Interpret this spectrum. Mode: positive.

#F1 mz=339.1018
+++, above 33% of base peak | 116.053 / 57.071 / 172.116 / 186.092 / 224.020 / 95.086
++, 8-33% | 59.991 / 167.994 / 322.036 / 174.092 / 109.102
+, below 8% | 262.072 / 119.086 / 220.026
Low-mass fragments fit 119.086 C9H11+, 109.102 C8H13+, 95.086 C7H11+, 57.071 C4H9+. Formula candidates: C15H19N2O5S+ (score 0.41, explains 88%). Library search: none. Eluted at 25.4 min.

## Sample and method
Source given for the study: environmental samples
Sample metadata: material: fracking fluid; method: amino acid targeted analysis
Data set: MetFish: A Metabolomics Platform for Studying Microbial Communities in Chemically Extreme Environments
